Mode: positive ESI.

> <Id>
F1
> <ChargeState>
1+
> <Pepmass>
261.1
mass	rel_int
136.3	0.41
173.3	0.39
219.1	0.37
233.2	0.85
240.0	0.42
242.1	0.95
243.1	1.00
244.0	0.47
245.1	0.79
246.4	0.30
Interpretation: Tentative composition C13H18NaO4+. This spectrum alone may not be enough to confirm it. Observed at 384 s.

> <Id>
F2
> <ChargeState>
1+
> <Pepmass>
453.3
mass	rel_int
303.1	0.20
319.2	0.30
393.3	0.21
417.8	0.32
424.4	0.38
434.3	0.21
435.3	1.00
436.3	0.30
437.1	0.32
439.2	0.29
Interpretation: Tentative composition C23H42NaO7+. This spectrum alone may not be enough to confirm it. Observed at 1202 s.

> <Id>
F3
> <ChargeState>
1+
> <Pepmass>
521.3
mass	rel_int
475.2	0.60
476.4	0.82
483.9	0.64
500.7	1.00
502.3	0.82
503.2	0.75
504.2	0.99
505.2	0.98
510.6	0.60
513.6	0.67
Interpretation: Tentative composition C24H37N6O7+. This spectrum alone may not be enough to confirm it. Observed at 880 s.

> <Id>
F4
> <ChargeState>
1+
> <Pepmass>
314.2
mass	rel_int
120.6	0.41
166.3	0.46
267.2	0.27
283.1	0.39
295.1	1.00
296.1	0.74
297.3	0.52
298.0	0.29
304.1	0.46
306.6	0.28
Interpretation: Tentative composition C20H28NO2+. This spectrum alone may not be enough to confirm it. Observed at 657 s.

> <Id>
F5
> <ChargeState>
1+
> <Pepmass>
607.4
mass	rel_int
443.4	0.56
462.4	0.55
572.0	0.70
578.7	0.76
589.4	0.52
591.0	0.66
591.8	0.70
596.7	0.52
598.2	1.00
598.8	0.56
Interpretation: Tentative composition C35H59O8+. This spectrum alone may not be enough to confirm it. Observed at 1094 s.

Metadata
Source: Actinobacteria
MS platform: amaZon ETD
Preparation in this study: 1 L cultures in IPS-2 medium extracted with EtOAc or BuOH; 100 ug analysed by LC-MS/MS on amaZon ETD ion trap.
Study design: Extracts of marine actinomycete strains from a culture library were grown in IPS-2 medium and extracted with ethyl acetate or butanol for metabolomic profiling. The design compares strains and extraction solvents, with no replicates.
Method: amaZon ETD ion trap
Extract: butanol
Medium: IPS-2
Strain: CNQ796
Study: actinomycete CNQ796, CNQ027, CNP993, CNP994, CNT335, CNX449, CNX657 extracts
